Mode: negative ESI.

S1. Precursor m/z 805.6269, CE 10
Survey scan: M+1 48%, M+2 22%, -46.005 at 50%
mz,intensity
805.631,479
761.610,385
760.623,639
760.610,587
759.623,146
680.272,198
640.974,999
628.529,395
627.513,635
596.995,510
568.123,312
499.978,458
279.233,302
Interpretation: Mass differences fit CH3NO to 760.610, CH2O2 to 759.623. Retention 13.4 min.

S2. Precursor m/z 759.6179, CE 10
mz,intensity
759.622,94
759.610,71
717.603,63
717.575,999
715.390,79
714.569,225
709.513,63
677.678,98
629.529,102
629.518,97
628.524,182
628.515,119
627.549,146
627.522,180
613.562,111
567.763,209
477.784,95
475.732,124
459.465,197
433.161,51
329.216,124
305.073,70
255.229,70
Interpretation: Mass differences fit C3H6 to 717.575. The spectrum may be mixed. Retention 13.3 min.

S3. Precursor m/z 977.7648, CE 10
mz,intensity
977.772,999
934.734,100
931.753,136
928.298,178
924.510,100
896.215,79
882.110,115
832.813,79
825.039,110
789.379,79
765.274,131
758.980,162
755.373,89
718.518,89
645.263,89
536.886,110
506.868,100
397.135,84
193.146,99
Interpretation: Best ion formula, uncertain: C57H106N2O8P-. Retention 13.4 min.

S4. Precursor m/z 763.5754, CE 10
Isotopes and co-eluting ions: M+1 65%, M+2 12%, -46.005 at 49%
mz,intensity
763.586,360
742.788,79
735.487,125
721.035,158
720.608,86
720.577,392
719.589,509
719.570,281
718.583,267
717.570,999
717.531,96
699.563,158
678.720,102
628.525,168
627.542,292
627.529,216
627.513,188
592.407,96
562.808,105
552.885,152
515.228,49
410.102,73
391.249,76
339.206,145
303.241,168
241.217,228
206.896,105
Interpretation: Mass differences fit CO2 to 719.589, CH2O2 to 717.570, CH2O2 + H2O to 699.563. Retention 13.5 min.

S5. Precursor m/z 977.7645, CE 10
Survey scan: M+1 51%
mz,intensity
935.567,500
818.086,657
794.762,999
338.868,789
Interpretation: Best ion formula, uncertain: C57H106N2O8P-. This scan alone may not settle the call. Retention 13.4 min.

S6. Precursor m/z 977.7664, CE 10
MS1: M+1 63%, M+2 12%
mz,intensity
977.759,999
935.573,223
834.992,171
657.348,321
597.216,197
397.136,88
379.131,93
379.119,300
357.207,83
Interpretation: Best ion formula, uncertain: C57H106N2O8P-. This scan alone may not settle the call. Retention 13.3 min.

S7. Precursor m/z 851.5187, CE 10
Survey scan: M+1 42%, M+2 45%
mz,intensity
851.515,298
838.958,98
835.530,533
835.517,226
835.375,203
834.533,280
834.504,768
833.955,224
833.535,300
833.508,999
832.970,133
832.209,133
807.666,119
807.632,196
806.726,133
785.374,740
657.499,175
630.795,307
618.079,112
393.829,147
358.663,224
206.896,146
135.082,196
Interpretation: Mass differences fit H2O to 833.508. Retention 13.4 min.

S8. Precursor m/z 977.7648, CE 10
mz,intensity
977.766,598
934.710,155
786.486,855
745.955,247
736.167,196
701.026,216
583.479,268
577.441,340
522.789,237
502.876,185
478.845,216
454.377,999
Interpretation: Best ion formula, uncertain: C57H106N2O8P-. This scan alone may not settle the call. Retention 13.4 min.

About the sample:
MS platform: Waters SYNAPT G2-S
